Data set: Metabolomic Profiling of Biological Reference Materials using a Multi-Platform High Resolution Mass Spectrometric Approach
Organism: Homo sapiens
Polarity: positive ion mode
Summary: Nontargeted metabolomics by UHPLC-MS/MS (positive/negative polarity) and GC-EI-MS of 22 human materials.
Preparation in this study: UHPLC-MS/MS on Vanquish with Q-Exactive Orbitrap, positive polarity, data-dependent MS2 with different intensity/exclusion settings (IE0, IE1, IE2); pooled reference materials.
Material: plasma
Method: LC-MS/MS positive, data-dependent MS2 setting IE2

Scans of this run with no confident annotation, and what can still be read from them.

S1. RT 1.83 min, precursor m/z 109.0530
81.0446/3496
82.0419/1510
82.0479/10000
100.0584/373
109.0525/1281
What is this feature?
Neutral losses: HCN to 82.0419.

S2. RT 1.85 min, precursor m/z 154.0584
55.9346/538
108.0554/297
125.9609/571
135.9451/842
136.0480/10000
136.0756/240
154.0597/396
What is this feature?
Neutral losses: H2O to 136.0480. Likely formula C4H9N3O2 ([M+Na]+, ion C4H9N3NaO2+). Class: Carboxylic acids and derivatives. Confidence 0.84.
Chance of each structure for C4H9N3O2 [M+Na]+: Creatine, CN(CC(=O)O)C(=N)N: 0.22; 2-carbamimidamidopropanoic acid, CC(NC(=N)N)C(=O)O: 0.19; something else: 0.59

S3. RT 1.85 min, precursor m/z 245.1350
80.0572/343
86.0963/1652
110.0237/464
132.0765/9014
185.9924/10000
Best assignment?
Ion formula probably C8H17N6O3+. This ion alone may not settle the call. Confidence 0.75.

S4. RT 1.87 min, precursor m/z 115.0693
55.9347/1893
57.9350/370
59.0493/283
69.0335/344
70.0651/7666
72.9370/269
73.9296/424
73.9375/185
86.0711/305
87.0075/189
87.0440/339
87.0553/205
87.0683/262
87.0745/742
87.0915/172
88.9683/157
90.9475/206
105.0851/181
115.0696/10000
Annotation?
Ion formula probably C4H8N3O+. The selected precursor is its M+1 isotope peak.

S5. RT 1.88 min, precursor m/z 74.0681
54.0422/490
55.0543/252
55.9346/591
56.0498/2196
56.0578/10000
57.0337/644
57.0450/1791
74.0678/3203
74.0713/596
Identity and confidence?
Neutral losses: H2O to 56.0578. The ion is C4H9O+. The selected precursor is its M+1 isotope peak.

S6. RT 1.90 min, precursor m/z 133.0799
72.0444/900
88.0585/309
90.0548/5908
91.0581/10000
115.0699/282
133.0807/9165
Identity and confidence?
The ion is C4H10N3O2+. The selected precursor is its M+1 isotope peak.

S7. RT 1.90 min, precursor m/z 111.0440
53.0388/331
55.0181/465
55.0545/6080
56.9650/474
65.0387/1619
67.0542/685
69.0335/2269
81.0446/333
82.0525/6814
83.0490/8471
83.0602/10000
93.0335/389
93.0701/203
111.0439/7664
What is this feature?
Neutral losses: CO to 83.0490, C2H2O to 69.0335, CH2O2 to 65.0387. Ion formula probably C6H7O2+. Confidence 0.75.

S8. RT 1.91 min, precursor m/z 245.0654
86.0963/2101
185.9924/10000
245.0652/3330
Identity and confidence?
Neutral losses: C3H9N to 185.9924. Ion formula probably C7H15N2NaO4P+. Confidence 0.54.
Chance of each structure for C7H15N2O4P [M+Na]+: C[N+](C)(C)CCOP(=O)([O-])OCC#N (in silico): 0.15; something else: 0.85

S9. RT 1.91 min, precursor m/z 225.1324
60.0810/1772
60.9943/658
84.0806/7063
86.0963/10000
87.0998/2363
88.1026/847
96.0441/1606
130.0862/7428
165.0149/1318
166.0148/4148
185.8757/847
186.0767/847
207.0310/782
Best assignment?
Fragments with one fitting formula: 130.0862 C6H12NO2+, 86.0963 C5H12N+, 84.0806 C5H10N+.

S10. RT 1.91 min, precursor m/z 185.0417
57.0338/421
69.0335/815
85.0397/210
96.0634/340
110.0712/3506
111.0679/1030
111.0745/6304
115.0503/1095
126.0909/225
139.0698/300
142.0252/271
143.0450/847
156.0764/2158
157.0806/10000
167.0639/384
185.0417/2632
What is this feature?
Ion formula probably C6H10NaO5+. This scan alone may not settle the call. Some main peaks are unassigned, so the spectrum may be mixed.

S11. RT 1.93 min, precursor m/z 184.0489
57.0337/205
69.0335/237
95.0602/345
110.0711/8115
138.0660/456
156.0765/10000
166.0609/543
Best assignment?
Not annotated.

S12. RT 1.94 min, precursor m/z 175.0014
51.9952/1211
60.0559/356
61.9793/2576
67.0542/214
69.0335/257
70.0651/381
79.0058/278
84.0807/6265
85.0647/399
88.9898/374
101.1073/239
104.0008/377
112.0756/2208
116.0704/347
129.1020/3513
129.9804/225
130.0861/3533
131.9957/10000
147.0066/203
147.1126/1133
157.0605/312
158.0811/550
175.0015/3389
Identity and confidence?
Neutral losses: HNCO to 131.9957.

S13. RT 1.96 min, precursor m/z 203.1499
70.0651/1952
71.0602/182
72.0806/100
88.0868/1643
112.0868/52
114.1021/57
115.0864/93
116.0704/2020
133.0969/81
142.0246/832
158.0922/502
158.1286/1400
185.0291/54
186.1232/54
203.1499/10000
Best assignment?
Neutral losses: CH3NO to 158.1286, C2H7N to 158.0922. Tentatively Symmetric dimethylarginine, CN=C(NC)NCCCC(N)C(=O)O (C8H18N4O2, [M+H]+). Class: Carboxylic acids and derivatives. Confidence 0.52.
Chance of each structure for C8H18N4O2 [M+H]+: Symmetric dimethylarginine, CN=C(NC)NCCCC(N)C(=O)O: 0.52; N,N-dimethylarginine, [H]N=C(NCCCC(N)C(=O)O)N(C)C: 0.12; something else: 0.36

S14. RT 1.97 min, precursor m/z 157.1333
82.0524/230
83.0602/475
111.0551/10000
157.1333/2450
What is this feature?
The ion is C8H17N2O+. This ion alone may not settle the call. Some main peaks are unassigned, so the spectrum may be mixed.

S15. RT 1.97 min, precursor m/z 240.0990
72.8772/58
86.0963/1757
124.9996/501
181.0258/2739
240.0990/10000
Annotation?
Neutral losses: C3H9N to 181.0258. [M]+ of C8H19NO5P; a weak lead is C[N+](C)(C)CCOP(=O)(O)OCCC=O or something close to it. Class: Organic phosphoric acids and derivatives. Confidence 0.50.
Chance of each structure: Glycero-3-phosphocholine, C[N+](C)(C)CCOP(=O)([O-])OCC(O)CO as [M+H-H2O]+: 0.30; C[N+](C)(C)CCOP(=O)(O)OCCC=O as [M]+: 0.21; C[N+](C)(C)CCOP(=O)([O-])OCC1CO1 as [M+H]+: 0.06; 2-oxopropyl 2-(trimethylazaniumyl)ethyl phosphate, CC(=O)COP(=O)([O-])OCC[N+](C)(C)C as [M]+: 0.06; something else: 0.37

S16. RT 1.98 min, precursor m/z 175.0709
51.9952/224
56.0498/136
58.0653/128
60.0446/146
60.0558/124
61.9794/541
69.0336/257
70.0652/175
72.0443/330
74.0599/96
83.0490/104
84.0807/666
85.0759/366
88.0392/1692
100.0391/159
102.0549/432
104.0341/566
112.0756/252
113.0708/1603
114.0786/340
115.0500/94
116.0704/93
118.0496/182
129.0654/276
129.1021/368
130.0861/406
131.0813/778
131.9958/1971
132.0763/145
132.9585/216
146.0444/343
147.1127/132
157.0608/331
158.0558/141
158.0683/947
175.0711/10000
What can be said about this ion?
Neutral losses: H2O to 157.0608, CO2 to 131.0813, CH2O2 to 129.0654. Ion formula probably C6H11N2O4+. Confidence 0.85.
